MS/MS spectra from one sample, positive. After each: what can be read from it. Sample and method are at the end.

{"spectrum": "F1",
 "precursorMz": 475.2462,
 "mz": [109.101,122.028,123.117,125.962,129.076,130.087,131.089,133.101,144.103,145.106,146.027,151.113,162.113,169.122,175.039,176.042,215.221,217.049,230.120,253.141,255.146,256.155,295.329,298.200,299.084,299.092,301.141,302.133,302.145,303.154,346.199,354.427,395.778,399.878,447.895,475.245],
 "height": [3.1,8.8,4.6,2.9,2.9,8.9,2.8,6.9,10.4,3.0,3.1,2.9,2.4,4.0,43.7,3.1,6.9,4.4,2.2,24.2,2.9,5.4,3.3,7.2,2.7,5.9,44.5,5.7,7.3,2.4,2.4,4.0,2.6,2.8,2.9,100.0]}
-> Likely formula C22H38N2O7S ([M+H]+, ion C22H39N2O7S+). This scan alone may not settle the call. Confidence 0.75. RT = 372 s Energy setting: 15.
Annotated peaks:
- 475.245 C22H39N2O7S+ precursor
- 303.154 C13H23N2O6+ (loss of C9H16OS)
- 299.092 C9H19N2O7S+ (loss of C13H20)
- 298.200 C16H28NO4+ (loss of C6H11NO3S)
- 256.155 C13H22NO4+
- 253.141 C9H21N2O6+
- 230.120 C11H20NO2S+
- 175.039 C10H7O3+
- 169.122 C10H17O2+
- 162.113 C7H16NO3+
- 146.027 C5H8NO2S+
- 144.103 C7H14NO2+
- 133.101 C10H13+
- 130.087 C6H12NO2+
- 123.117 C9H15+
- 122.028 C3H8NO2S+
- 109.101 C8H13+
Structure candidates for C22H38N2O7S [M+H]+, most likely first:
- CCCCCC=CC(CC(=O)OC(CC(=O)[O-])C[N+](C)(C)C)SCC(NC(C)=O)C(=O)O (in silico) (0.12)
- not listed (0.88)

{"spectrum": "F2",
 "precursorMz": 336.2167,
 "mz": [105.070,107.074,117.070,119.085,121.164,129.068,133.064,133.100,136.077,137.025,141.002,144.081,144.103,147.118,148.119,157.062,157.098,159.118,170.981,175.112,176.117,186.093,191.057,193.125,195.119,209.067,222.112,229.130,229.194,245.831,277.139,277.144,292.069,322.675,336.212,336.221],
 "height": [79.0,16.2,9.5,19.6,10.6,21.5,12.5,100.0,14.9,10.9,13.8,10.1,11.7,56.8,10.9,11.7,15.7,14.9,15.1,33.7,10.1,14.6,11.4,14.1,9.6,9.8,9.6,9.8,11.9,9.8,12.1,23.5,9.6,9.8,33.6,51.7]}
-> Ion formula probably C19H30NO4+. Confidence 0.60. RT = 388 s Energy setting: 15.
Annotated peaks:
- 336.221 C19H30NO4+ precursor
- 277.144 C16H21O4+ (loss of C3H9N)
- 229.194 C17H25+ (loss of C2H5NO4)
- 222.112 C12H16NO3+ (loss of C7H14O)
- 175.112 C12H15O+ (loss of C7H15NO3)
- 159.118 C12H15+ (loss of C7H15NO4)
- 147.118 C11H15+ (loss of C8H15NO4)
- 144.103 C7H14NO2+ (loss of C12H16O2)
- 144.081 C10H10N+ (loss of C9H20O4)
- 136.077 C8H10NO+
- 133.100 C10H13+
- 133.064 C9H9O+
- 119.085 C9H11+
- 117.070 C9H9+
- 105.070 C8H9+

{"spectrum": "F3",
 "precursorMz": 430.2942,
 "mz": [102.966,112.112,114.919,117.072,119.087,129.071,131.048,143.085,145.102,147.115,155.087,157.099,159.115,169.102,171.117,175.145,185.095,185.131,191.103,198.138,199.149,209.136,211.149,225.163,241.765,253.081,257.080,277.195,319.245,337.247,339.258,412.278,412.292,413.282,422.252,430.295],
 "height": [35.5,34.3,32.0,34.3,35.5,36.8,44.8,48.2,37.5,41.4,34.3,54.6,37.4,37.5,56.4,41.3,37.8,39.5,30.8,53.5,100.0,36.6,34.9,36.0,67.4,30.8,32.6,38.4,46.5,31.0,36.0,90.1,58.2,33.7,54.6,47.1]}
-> Ion formula probably C26H40NO4+. This scan alone may not settle the call. RT = 385 s Energy setting: 15.

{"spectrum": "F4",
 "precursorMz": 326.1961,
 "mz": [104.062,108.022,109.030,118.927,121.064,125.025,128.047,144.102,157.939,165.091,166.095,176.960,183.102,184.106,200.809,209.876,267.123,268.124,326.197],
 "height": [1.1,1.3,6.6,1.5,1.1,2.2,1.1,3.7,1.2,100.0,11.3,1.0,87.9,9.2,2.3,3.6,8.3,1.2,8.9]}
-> Ion formula probably C17H28NO5+. Confidence 0.88. RT = 388 s Energy setting: 15.
Annotated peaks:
- 326.197 C17H28NO5+ precursor
- 267.123 C14H19O5+ (loss of C3H9N)
- 183.102 C10H15O3+ (loss of C7H13NO2)
- 165.091 C10H13O2+ (loss of C7H15NO3)
- 109.030 C6H5O2+

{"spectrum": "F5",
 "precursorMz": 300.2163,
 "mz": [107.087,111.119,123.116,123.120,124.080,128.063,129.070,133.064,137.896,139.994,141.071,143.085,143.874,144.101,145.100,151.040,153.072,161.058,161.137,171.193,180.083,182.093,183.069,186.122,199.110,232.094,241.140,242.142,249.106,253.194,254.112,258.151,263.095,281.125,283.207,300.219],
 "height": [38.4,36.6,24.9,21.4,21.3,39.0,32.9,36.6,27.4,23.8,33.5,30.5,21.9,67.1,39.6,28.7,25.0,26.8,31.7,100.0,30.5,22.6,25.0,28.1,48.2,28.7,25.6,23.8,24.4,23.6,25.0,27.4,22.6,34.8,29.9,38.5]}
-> Ion formula C16H30NO4+; adduct and structure open. This scan alone may not settle the call. Much of the strong signal is not assigned to this ion. RT = 373 s Energy setting: 15.

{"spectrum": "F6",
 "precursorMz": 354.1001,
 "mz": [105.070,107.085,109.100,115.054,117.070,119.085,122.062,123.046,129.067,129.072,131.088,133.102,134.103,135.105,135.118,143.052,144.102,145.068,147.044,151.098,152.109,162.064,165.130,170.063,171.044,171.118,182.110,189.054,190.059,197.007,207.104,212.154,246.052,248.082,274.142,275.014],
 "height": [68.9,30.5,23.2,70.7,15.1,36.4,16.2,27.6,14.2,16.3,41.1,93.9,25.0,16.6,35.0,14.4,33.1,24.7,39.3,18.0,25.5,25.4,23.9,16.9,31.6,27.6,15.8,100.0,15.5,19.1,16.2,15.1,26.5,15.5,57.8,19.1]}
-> Likely formula C16H19NO6S ([M+H]+, ion C16H20NO6S+). This scan alone may not settle the call. Confidence 0.88. RT = 386 s Energy setting: 15.
Annotated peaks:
- 274.142 C16H20NO3+ (loss of SO3)
- 197.007 C8H5O6+ (loss of C8H15NS)
- 189.054 C11H9O3+ (loss of C5H11NO3S)
- 171.118 C13H15+ (loss of C3H5NO6S)
- 171.044 C11H7O2+ (loss of C5H13NO4S)
- 170.063 C8H12NOS+ (loss of C8H8O5)
- 147.044 C9H7O2+
- 145.068 C7H13OS+
- 144.102 C7H14NO2+
- 143.052 C7H11OS+
- 135.118 C10H15+
- 133.102 C10H13+
- 131.088 C7H15S+
- 119.085 C9H11+
- 117.070 C9H9+
- 115.054 C9H7+
- 107.085 C8H11+
- 105.070 C8H9+

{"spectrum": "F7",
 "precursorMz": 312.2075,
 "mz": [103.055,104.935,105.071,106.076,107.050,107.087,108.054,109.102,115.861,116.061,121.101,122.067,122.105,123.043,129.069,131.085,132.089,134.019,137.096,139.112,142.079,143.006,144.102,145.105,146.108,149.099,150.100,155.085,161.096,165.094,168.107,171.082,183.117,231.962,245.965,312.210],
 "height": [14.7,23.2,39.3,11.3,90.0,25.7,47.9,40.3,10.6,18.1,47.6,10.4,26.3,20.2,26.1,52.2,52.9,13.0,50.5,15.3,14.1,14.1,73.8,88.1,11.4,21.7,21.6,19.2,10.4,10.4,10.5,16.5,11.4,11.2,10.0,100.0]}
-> Fragments with one fitting formula: 109.102 C8H13+, 107.087 C8H11+, 105.071 C8H9+, 103.055 C8H7+. No formula scored well. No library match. RT = 380 s Energy setting: 15.

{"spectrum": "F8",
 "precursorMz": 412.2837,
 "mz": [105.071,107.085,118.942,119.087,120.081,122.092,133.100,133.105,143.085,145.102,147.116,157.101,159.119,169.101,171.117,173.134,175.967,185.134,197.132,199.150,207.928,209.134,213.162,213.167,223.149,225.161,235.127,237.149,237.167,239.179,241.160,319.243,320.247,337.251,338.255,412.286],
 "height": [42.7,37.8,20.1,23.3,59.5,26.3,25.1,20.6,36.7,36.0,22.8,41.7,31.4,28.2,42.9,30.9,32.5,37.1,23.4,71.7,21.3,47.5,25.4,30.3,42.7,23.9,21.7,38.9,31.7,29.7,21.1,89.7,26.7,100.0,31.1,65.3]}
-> Ion formula probably C26H38NO3+. This scan alone may not settle the call. Confidence 0.80. RT = 384 s Energy setting: 15.
Annotated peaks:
- 412.286 C26H38NO3+ precursor
- 337.251 C24H33O+ (loss of C2H5NO2)
- 319.243 C24H31+ (loss of C2H7NO3)
- 241.160 C17H21O+ (loss of C9H17NO2)
- 239.179 C18H23+ (loss of C8H15NO3)
- 237.149 C14H21O3+ (loss of C12H17N)
- 223.149 C17H19+ (loss of C9H19NO3)
- 209.134 C16H17+
- 197.132 C15H17+
- 185.134 C14H17+
- 173.134 C13H17+
- 171.117 C13H15+
- 169.101 C13H13+
- 157.101 C12H13+
- 147.116 C11H15+
- 145.102 C11H13+
- 143.085 C11H11+
- 133.100 C10H13+
- 120.081 C8H10N+
- 119.087 C9H11+
- 107.085 C8H11+
- 105.071 C8H9+

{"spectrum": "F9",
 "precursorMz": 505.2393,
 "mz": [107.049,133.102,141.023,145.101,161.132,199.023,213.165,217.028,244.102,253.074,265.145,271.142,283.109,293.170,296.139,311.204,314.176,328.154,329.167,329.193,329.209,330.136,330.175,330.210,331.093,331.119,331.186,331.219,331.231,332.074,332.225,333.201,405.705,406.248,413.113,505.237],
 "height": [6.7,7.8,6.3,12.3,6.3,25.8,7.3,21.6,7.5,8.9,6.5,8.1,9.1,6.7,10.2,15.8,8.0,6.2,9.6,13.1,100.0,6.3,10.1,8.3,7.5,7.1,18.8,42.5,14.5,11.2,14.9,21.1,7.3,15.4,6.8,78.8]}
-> Ion formula probably C25H38NaO9+. This scan alone may not settle the call. Confidence 0.74. RT = 382 s Energy setting: 15.
Annotated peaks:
- 505.237 C25H38NaO9+ precursor
- 331.186 C18H28NaO4+ (loss of C7H10O5)
- 329.209 C19H30NaO3+ (loss of C6H8O6)
- 293.170 C15H26NaO4+
- 265.145 C15H21O4+
- 213.165 C16H21+
- 145.101 C11H13+
- 133.102 C10H13+
- 107.049 C7H7O+

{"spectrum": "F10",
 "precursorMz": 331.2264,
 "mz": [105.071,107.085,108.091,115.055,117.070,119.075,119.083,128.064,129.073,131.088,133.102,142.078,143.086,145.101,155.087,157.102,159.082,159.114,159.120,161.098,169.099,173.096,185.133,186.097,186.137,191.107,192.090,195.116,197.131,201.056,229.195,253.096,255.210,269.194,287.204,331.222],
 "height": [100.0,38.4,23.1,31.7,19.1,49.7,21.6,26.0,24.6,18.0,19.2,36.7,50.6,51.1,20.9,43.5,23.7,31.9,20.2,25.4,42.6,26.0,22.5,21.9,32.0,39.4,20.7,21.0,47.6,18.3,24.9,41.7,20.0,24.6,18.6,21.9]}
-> Ion formula C21H31O3+; adduct and structure open. Much of the strong signal is not assigned to this ion. RT = 378 s Energy setting: 15.

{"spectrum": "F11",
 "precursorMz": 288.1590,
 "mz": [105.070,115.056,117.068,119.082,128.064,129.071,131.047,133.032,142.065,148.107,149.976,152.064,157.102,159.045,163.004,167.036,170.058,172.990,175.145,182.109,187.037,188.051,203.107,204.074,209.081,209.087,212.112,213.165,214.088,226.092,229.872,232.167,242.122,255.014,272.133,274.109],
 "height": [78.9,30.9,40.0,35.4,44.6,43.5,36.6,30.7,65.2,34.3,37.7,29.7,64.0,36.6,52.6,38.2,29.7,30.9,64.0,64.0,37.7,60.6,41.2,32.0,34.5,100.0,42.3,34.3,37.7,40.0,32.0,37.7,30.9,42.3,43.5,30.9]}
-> Ion formula probably C17H22NO3+. Much of the strong signal is not assigned to this ion. RT = 374 s Energy setting: 15.

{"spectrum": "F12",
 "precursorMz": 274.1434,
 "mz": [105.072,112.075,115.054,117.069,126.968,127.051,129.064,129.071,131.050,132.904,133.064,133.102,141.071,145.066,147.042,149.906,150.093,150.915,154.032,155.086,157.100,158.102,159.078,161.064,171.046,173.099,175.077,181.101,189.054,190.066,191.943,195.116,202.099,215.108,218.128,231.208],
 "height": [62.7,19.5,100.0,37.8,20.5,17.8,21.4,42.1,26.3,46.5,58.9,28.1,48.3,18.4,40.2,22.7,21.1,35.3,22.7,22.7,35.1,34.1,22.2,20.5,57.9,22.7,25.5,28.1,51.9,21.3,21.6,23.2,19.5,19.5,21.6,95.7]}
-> Ion formula probably C16H20NO3+. Much of the strong signal is not assigned to this ion. RT = 387 s Energy setting: 15.

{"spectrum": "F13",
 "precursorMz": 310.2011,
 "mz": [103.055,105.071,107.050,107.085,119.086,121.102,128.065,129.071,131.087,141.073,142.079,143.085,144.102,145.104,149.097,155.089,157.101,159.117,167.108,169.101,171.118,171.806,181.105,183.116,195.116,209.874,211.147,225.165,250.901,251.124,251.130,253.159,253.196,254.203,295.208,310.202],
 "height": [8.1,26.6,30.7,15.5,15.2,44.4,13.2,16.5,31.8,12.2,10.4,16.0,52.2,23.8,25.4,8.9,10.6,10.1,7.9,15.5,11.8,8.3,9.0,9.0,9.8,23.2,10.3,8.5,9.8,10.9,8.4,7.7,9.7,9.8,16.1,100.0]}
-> Ion formula probably C17H28NO4+. This scan alone may not settle the call. Confidence 0.82. RT = 376 s Energy setting: 15.
Annotated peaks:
- 310.202 C17H28NO4+ precursor
- 211.147 C16H19+ (loss of CH9NO4)
- 195.116 C15H15+ (loss of C2H13NO4)
- 183.116 C14H15+ (loss of C3H13NO4)
- 169.101 C13H13+ (loss of C4H15NO4)
- 167.108 C10H15O2+ (loss of C7H13NO2)
- 159.117 C12H15+ (loss of C5H13NO4)
- 157.101 C12H13+ (loss of C5H15NO4)
- 149.097 C10H13O+ (loss of C7H15NO3)
- 144.102 C7H14NO2+ (loss of C10H14O2)
- 143.085 C11H11+ (loss of C6H17NO4)
- 131.087 C10H11+ (loss of C7H17NO4)
- 129.071 C10H9+ (loss of C7H19NO4)
- 121.102 C9H13+ (loss of C8H15NO4)
- 119.086 C9H11+ (loss of C8H17NO4)
- 107.085 C8H11+
- 107.050 C7H7O+
- 105.071 C8H9+
- 103.055 C8H7+

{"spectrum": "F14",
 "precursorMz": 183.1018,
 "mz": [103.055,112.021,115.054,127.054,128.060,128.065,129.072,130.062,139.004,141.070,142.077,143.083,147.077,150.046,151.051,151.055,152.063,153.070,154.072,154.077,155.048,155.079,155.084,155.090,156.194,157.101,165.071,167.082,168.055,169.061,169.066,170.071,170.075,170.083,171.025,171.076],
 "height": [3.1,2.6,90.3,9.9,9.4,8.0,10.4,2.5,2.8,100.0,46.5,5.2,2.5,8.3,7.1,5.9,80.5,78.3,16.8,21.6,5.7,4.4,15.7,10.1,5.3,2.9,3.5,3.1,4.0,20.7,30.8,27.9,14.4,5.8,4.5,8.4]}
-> Ion formula probably C10H15O3+. This scan alone may not settle the call. Much of the strong signal is not assigned to this ion. RT = 391 s Energy setting: 15.

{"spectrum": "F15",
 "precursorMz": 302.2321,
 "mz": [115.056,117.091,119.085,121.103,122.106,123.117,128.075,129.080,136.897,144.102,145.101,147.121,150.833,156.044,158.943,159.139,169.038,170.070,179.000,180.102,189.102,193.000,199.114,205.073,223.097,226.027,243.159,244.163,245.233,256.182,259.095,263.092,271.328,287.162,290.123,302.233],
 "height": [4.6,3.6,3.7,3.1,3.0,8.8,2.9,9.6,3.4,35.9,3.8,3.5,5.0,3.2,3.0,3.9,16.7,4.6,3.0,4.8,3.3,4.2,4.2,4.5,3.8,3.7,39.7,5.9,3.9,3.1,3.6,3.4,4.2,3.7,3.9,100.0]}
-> Likely the lipid CAR 9:0 (C16H31NO4, [M+H]+). Confidence 0.75. RT = 393 s Energy setting: 15.
Annotated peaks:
- 302.233 C16H32NO4+ precursor
- 243.159 C13H23O4+ (loss of C3H9N)
- 159.139 C9H19O2+ (loss of C7H13NO2)
- 145.101 C11H13+ (loss of C5H19NO4)
- 144.102 C7H14NO2+ (loss of C9H18O2)
- 123.117 C9H15+ (loss of C7H17NO4)
- 119.085 C9H11+ (loss of C7H21NO4)
- 117.091 C6H13O2+ (loss of C10H19NO2)

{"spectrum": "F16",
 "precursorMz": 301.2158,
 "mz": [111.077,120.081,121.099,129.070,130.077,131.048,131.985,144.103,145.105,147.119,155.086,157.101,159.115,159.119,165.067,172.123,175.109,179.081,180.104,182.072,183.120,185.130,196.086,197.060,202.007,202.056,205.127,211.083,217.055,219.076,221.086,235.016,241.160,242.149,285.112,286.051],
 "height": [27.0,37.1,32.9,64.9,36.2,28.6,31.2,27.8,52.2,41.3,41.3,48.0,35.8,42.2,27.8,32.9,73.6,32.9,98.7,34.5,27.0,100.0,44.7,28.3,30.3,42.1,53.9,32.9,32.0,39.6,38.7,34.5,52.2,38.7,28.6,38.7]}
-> Fragments with one fitting formula: 155.086 C12H11+, 129.070 C10H9+. No formula scored well. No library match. RT = 378 s Energy setting: 15.

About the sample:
Acquired on: Waters SYNAPT G2-S
